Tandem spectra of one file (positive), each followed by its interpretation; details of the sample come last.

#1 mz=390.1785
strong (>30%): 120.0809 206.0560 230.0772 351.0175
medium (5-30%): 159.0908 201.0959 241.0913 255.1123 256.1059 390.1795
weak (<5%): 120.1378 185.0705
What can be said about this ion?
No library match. No confident formula. Fragments with one fitting formula: 159.0908 C10H11N2+, 120.0809 C8H10N+. Retention time: 425 s.

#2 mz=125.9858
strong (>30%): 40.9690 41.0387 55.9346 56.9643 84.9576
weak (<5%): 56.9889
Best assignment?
Reads as inorganic or metal-containing ion. Confidence 0.80. Retention time: 425 s.

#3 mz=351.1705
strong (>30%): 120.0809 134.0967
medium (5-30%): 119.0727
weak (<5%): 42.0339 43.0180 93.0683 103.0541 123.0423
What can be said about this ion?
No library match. No confident formula. Fragments with one fitting formula: 134.0967 C9H12N+, 120.0809 C8H10N+. Retention time: 426 s.

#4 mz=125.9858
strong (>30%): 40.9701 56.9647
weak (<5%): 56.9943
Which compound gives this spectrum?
Reads as inorganic or metal-containing ion. A better scan would help confirm this. Confidence 0.78. Retention time: 427 s.

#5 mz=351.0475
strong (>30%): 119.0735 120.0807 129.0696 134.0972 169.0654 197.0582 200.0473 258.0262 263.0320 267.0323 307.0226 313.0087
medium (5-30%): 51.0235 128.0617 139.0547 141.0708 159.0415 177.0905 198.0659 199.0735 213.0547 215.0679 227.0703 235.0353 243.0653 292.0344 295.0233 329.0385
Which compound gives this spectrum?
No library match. No confident formula. Fragments with one fitting formula: 139.0547 C11H7+, 129.0696 C10H9+, 120.0807 C8H10N+, 51.0235 C4H3+. Retention time: 430 s.

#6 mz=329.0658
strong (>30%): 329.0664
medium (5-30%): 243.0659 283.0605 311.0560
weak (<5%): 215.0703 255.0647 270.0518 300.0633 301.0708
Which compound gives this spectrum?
Ion C17H13O7+, likely [M+H]+ of C17H12O7; structure open. Retention time: 432 s.

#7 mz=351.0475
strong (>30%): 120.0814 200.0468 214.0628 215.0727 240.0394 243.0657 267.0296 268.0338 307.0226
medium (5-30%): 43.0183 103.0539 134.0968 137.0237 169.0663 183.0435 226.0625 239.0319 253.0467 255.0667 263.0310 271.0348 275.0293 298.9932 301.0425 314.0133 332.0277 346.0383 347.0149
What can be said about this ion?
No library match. No confident formula. Fragments with one fitting formula: 134.0968 C9H12N+, 103.0539 C8H7+, 43.0183 C2H3O+. Retention time: 432 s.

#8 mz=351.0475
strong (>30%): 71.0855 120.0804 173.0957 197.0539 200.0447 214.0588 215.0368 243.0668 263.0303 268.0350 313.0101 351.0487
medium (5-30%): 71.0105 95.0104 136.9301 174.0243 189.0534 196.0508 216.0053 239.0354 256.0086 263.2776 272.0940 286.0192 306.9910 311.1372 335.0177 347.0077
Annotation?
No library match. No confident formula. Fragments with one fitting formula: 120.0804 C8H10N+, 71.0855 C5H11+. Retention time: 437 s.

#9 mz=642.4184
strong (>30%): 399.2227 [C18H31N4O6+] 625.3920 [C30H53N6O8+ (loss of NH3)] 642.4187 [precursor]
medium (5-30%): 86.0956 [C5H12N+] 227.1756 [C12H23N2O2+] 286.1379 342.2018 353.2159 381.2135 466.3004 [C23H40N5O5+ (loss of C7H16N2O3)] 467.2835 484.3146 [C28H42N3O4+ (loss of C2H14N4O4)] 494.2944 512.3089 580.3699 [C29H50N5O7+ (loss of CH6N2O)] 597.3990 607.3820 [C30H51N6O7+ (loss of H2O + NH3)]
weak (<5%): 63.0027 228.1794 229.1151 258.1419 267.2415 [C16H31N2O+] 354.1988 416.2485 453.3461 513.3112 522.2994 579.3907
Annotation?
Ion C30H56N7O8+, likely [M+NH4]+ of C30H52N6O8; structure open. A better scan would help confirm this. Confidence 0.86. Retention time: 439 s.

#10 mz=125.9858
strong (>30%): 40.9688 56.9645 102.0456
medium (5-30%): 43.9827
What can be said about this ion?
Reads as inorganic or metal-containing ion. Confidence 0.65. Retention time: 439 s.

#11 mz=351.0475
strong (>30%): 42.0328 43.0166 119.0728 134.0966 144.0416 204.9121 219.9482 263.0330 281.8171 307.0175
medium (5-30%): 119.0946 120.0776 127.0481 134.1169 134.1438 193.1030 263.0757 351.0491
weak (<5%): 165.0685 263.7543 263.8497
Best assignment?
Tentative composition C17H12NaO7+. A better scan would help confirm this. Much of the strong signal is not assigned to this ion. Retention time: 440 s.

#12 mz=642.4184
strong (>30%): 512.3074 [C24H42N5O7+ (loss of C6H14N2O)] 625.3917 [C30H53N6O8+ (loss of NH3)] 642.4194 [precursor]
medium (5-30%): 86.0952 227.1761 286.1383 [C12H20N3O5+] 399.2218 [C18H31N4O6+] 484.3133 494.2975 580.3726 597.3965 [C29H53N6O7+ (loss of CH3NO)] 607.3799 [C30H51N6O7+ (loss of H2O + NH3)]
weak (<5%): 199.1795 [C11H23N2O+] 229.1153 239.1733 240.1309 244.2003 287.1436 351.1702 [C21H23N2O3+] 353.2183 [C17H29N4O4+] 354.2038 370.1092 371.2314 453.3484 466.3041 [C28H40N3O3+ (loss of C2H16N4O5)] 467.2833 558.4186 [C28H56N5O6+ (loss of C2N2O2)] 624.4069 [C30H54N7O7+ (loss of H2O)]
Which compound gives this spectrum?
Ion C30H56N7O8+, likely [M+NH4]+ of C30H52N6O8; structure open. A better scan would help confirm this. Confidence 0.86. Retention time: 440 s.

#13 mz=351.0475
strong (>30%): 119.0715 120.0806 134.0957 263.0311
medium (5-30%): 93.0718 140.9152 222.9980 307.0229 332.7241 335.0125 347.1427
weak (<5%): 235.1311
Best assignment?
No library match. No confident formula. Fragments with one fitting formula: 134.0957 C9H12N+, 120.0806 C8H10N+. Retention time: 441 s.

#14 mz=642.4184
strong (>30%): 399.2231 [C18H31N4O6+] 512.3091 625.3932 [C30H53N6O8+ (loss of NH3)] 642.4195 [precursor]
medium (5-30%): 229.1180 286.1404 340.2579 [C18H34N3O3+] 353.2164 381.2107 443.7130 466.3063 [C28H40N3O3+ (loss of C2H16N4O5)] 494.2982 580.3678 [C29H50N5O7+ (loss of CH6N2O)] 597.3942 [C29H53N6O7+ (loss of CH3NO)] 607.3812 [C30H51N6O7+ (loss of H2O + NH3)]
weak (<5%): 227.1726 268.1323 [C17H18NO2+] 282.8676 352.0480 378.8154 416.2466 [C13H34N7O8+] 464.0353 479.3576 485.3104 512.3746 [C21H50N7O7+ (loss of C9H6O)] 538.3651 624.4019 626.3935
Best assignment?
Ion C30H56N7O8+, likely [M+NH4]+ of C30H52N6O8; structure open. A better scan would help confirm this. Confidence 0.86. Retention time: 441 s.

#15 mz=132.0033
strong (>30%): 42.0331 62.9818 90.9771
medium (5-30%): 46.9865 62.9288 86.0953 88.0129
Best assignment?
Reads as inorganic or metal-containing ion. Confidence 0.80. Retention time: 442 s.

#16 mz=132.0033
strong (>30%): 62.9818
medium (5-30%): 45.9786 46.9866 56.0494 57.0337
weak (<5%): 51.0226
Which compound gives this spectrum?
Reads as inorganic or metal-containing ion. Confidence 0.80. Retention time: 442 s.

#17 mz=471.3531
strong (>30%): 471.3538 [precursor]
medium (5-30%): 86.0955 [C5H12N+] 181.0829 199.1813 227.1764 245.1847 [C12H25N2O3+] 340.2575 [C18H34N3O3+ (loss of C6H13NO2)]
weak (<5%): 213.1212 250.9827 329.0800 358.2660 368.2569 425.3483 [C23H45N4O3+ (loss of CH2O2)] 453.1601 468.6502 468.8889
Which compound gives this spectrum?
Tentative composition C24H47N4O5+. A better scan would help confirm this. Confidence 0.73. Retention time: 444 s.

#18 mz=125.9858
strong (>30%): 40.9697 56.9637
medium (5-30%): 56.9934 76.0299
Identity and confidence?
Reads as inorganic or metal-containing ion. A better scan would help confirm this. Confidence 0.77. Retention time: 446 s.

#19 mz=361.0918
strong (>30%): 200.0474 [C12H8O3+•] 214.0612 [C13H10O3+•] 215.0709 [C13H11O3+ (loss of C5H6O5)] 243.0655 [C14H11O4+ (loss of C4H6O4)] 267.0284 268.0372 [C15H8O5+•] 283.0598 [C16H11O5+ (loss of C2H6O3)] 296.0307
medium (5-30%): 128.0612 [C10H8+•] 129.0694 [C10H9+] 155.0491 [C11H7O+] 171.0802 [C12H11O+ (loss of C6H6O7)] 185.0606 199.0375 [C12H7O3+ (loss of C6H10O5)] 211.0364 212.0473 [C13H8O3+•] 213.0538 [C13H9O3+ (loss of C5H8O5)] 224.0460 [C14H8O3+•] 226.0617 [C14H10O3+•] 227.0724 228.0423 [C13H8O4+•] 239.0337 251.0340 253.0494 [C15H9O4+ (loss of C3H8O4)] 255.0654 [C15H11O4+ (loss of C3H6O4)] 282.0512 [C16H10O5+•] 295.0219 311.0542 [C17H11O6+ (loss of CH6O2)]
What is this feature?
Ion C18H17O8+, likely [M+H]+ of C18H16O8; structure open. Confidence 0.90. Retention time: 447 s.

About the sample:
Organism or sample type: Aspergillus section Flavi
MS platform: Agilent Quadrupole Time-of-Flight LC/MS
Preparation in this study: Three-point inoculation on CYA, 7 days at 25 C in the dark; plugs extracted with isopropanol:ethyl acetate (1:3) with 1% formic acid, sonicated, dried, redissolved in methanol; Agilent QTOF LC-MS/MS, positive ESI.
Run details: material: agar culture plugs; medium: Czapek yeast agar (CYA); time: 7 days; extract: isopropanol:ethyl acetate (1:3) with 1% formic acid
Title: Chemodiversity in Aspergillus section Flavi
